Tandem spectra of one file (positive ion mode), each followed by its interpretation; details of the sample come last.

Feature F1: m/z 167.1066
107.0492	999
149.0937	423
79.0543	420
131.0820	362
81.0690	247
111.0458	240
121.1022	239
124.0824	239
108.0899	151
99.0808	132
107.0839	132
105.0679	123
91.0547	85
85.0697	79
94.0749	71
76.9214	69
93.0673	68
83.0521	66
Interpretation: Fragments with one fitting formula: 111.0458 C6H7O2+. Eluted at 1143 s.

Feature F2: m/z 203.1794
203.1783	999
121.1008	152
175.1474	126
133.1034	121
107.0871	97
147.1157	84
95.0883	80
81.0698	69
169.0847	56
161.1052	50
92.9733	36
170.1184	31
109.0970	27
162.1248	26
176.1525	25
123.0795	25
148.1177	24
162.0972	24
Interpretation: Ion formula C15H23+; adduct and structure open. Eluted at 1149 s.

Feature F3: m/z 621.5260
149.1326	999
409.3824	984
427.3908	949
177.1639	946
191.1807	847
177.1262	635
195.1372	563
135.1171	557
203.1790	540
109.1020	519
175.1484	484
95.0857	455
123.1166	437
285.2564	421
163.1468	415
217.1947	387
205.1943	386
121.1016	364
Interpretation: Candidate ion formulas, none certain: C42H69O3+, score 0.26. Fragments with one fitting formula: 109.1020 C8H13+. Eluted at 1150 s.

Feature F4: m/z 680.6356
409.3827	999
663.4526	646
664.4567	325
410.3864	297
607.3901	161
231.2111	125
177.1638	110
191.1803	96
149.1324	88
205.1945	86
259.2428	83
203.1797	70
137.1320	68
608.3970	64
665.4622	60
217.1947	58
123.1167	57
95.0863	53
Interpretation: C46H82NO2+; most likely C46H78O2 as [M+NH4]+. No structure assigned. Much of the strong signal is not assigned to this ion. Eluted at 1155 s.

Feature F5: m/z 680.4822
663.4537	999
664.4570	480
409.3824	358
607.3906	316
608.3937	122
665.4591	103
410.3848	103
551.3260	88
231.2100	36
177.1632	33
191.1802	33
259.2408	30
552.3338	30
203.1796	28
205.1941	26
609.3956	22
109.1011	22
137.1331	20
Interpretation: [M+NH4]+ of C42H63O4P; best candidate, uncertain: Tris(2,4-di-tert-butylphenyl)phosphate, CC(C)(C)c1ccc(OP(=O)(Oc2ccc(C(C)(C)C)cc2C(C)(C)C)Oc2ccc(C(C)(C)C)cc2C(C)(C)C)c(C(C)(C)C)c1. Estimated probability 0.64. Eluted at 1156 s.
Peaks:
- 409.3824 C30H49+
- 551.3260 C34H48O4P+
- 607.3906 C38H56O4P+ loss of C4H11N
- 663.4537 C42H64O4P+ loss of NH3
Structure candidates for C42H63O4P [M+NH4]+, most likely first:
- 0.64 Tris(2,4-di-tert-butylphenyl)phosphate, CC(C)(C)c1ccc(OP(=O)(Oc2ccc(C(C)(C)C)cc2C(C)(C)C)Oc2ccc(C(C)(C)C)cc2C(C)(C)C)c(C(C)(C)C)c1
- 0.36 other

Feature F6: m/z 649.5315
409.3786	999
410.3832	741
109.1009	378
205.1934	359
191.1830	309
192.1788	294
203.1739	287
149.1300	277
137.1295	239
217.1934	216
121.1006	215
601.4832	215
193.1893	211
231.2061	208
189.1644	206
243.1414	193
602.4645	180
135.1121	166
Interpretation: Ion formula probably C42H69N2O3+. Another ion of the same compound would help confirm this. Estimated probability 0.52. Eluted at 1159 s.
Peaks:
- 109.1009 C8H13+
- 205.1934 C15H25+
- 217.1934 C16H25+
- 231.2061 C12H27N2O2+

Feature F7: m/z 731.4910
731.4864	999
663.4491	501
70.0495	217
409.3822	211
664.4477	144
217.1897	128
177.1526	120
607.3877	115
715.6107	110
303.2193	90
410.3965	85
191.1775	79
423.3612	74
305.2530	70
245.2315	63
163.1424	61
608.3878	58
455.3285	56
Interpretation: No confident match or formula. Eluted at 1161 s.

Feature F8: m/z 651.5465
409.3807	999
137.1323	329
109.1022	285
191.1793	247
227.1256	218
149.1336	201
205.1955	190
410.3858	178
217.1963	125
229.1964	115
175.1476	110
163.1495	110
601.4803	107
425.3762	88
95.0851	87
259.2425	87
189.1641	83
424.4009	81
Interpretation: Candidate ion formulas, none certain: C42H71N2O3+, score 0.09. Fragments with one fitting formula: 109.1022 C8H13+. Eluted at 1164 s.

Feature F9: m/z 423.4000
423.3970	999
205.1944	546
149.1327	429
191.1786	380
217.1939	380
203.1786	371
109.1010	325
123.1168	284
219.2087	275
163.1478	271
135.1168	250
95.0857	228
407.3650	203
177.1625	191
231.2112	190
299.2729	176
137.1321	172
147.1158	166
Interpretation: Ion formula probably C31H51+. Estimated probability 0.80. Eluted at 1165 s.
Peaks:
- 95.0857 C7H11+
- 109.1010 C8H13+
- 147.1158 C11H15+
- 205.1944 C15H25+
- 217.1939 C16H25+
- 219.2087 C16H27+
- 231.2112 C17H27+
- 299.2729 C22H35+
- 407.3650 C30H47+ loss of CH4
- 423.3970 precursor

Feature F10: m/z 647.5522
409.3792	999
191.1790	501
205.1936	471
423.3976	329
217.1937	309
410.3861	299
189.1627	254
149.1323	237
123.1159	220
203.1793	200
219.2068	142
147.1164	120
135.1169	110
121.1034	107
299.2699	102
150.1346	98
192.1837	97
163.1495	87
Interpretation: Unassigned. Eluted at 1166 s.

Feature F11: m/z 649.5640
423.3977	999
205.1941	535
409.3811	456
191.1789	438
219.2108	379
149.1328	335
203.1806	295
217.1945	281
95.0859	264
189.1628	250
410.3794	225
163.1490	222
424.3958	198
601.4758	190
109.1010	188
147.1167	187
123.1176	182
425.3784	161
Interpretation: Fragments with one fitting formula: 95.0859 C7H11+. Eluted at 1167 s.

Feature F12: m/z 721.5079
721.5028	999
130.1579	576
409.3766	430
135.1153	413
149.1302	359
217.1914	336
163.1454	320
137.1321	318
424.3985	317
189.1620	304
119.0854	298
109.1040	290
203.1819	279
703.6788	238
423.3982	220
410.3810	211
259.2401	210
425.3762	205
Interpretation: Fragments with one fitting formula: 130.1579 C8H20N+. Eluted at 1170 s.

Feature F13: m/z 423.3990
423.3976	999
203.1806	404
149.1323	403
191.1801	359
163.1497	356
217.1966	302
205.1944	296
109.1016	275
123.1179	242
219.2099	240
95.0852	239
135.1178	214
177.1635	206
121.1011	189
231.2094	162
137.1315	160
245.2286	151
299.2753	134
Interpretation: Ion formula probably C31H51+. Estimated probability 0.81. Eluted at 1194 s.
Peaks:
- 95.0852 C7H11+
- 109.1016 C8H13+
- 205.1944 C15H25+
- 217.1966 C16H25+
- 219.2099 C16H27+
- 231.2094 C17H27+
- 245.2286 C18H29+
- 299.2753 C22H35+
- 423.3976 precursor

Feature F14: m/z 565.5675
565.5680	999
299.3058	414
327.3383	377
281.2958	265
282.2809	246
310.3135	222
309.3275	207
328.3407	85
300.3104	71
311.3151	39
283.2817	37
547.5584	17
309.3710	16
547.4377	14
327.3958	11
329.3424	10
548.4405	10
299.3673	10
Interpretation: [M+H]+ of C36H72N2O2; probably N-[2-(hexadecanoylamino)ethyl]octadecanamide, CCCCCCCCCCCCCCCCCC(=O)NCCNC(=O)CCCCCCCCCCCCCCC or a near isomer. Estimated probability 0.71. Eluted at 1195 s.
Peaks:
- 281.2958 C18H37N2+
- 282.2809 C18H36NO+
- 299.3058 C18H39N2O+
- 309.3275 C20H41N2+
- 310.3135 C20H40NO+
- 327.3383 C20H43N2O+
- 547.5584 C36H71N2O+ loss of H2O
- 565.5680 precursor
Structure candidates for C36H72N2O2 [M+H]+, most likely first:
- 0.71 N-[2-(hexadecanoylamino)ethyl]octadecanamide, CCCCCCCCCCCCCCCCCC(=O)NCCNC(=O)CCCCCCCCCCCCCCC
- 0.29 other

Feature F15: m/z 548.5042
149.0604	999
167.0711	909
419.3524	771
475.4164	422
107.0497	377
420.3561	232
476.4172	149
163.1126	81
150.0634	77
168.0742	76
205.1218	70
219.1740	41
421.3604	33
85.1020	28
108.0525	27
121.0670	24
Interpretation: [M+NH4]+ of C35H62O3; probably Irganox 1076, CCCCCCCCCCCCCCCCCCOC(=O)CCc1cc(C(C)(C)C)c(O)c(C(C)(C)C)c1 or a near isomer. Class: Fatty Acyls. Estimated probability 0.72. Eluted at 1199 s.
Peaks:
- 107.0497 C7H7O+
- 149.0604 C9H9O2+
- 163.1126 C11H15O+
- 167.0711 C9H11O3+
- 205.1218 C13H17O2+
- 219.1740 C15H23O+
- 419.3524 C27H47O3+
- 475.4164 C31H55O3+ loss of C4H11N
Structure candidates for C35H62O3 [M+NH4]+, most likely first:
- 0.72 Irganox 1076, CCCCCCCCCCCCCCCCCCOC(=O)CCc1cc(C(C)(C)C)c(O)c(C(C)(C)C)c1
- 0.05 octadecyl 3-(2,3-ditert-butyl-4-hydroxyphenyl)propanoate, CCCCCCCCCCCCCCCCCCOC(=O)CCc1ccc(O)c(C(C)(C)C)c1C(C)(C)C
- 0.23 other

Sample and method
Source: Euphorbia platyclada
Instrument: Maxis II q-TOF
Study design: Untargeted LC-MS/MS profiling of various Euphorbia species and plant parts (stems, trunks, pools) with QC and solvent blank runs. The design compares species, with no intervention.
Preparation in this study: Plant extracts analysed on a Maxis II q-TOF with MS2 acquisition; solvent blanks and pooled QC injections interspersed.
Material: stem
Title: Various plant parts
